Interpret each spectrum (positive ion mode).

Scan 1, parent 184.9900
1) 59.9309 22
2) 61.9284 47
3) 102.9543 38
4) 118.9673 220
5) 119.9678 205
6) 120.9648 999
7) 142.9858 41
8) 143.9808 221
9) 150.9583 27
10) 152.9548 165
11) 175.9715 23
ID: Likely inorganic or metal-containing ion. Confidence 0.80. Observed at 555 s.

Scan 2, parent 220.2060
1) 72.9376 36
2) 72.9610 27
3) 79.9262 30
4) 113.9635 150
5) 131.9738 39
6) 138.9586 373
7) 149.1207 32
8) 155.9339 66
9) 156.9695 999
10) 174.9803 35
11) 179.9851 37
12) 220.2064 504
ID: Likely inorganic or metal-containing ion. Confidence 0.80. Observed at 560 s.

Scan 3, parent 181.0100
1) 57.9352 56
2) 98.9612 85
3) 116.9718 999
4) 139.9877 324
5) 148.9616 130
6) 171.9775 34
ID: Likely inorganic or metal-containing ion. Confidence 0.80. Observed at 566 s.

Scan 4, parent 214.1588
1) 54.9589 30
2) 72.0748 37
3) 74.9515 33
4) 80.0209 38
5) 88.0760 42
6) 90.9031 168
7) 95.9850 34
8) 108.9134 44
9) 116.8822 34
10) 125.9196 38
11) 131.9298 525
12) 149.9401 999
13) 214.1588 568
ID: Likely inorganic or metal-containing ion. Confidence 0.80. Observed at 564 s.

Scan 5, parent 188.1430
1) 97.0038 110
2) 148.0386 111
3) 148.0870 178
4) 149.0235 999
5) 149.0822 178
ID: Tentative composition C13H18N+. A better scan would help confirm this. Some main peaks are unassigned, so the spectrum may be mixed. Observed at 559 s.

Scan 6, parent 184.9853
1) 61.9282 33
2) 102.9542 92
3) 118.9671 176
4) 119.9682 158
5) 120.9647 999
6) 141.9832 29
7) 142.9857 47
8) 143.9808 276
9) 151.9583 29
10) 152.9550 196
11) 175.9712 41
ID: Likely inorganic or metal-containing ion. Confidence 0.80. Observed at 566 s.

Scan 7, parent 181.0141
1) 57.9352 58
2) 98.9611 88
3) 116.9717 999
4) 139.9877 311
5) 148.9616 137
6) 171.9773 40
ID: Likely inorganic or metal-containing ion. Confidence 0.80. Observed at 556 s.

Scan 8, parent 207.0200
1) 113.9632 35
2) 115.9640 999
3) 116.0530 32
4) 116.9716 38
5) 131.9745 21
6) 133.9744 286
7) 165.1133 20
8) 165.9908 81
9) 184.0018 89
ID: Likely inorganic or metal-containing ion. A better scan would help confirm this. Confidence 0.78. Observed at 558 s.

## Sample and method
Species: Rattus
MS platform: Q Exactive
Preparation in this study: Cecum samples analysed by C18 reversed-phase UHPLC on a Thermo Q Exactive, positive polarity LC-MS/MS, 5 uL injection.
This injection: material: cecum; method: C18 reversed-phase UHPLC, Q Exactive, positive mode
Dataset: SEED - Rat Cecum
Tags: SEED, CMI, rat, cecum
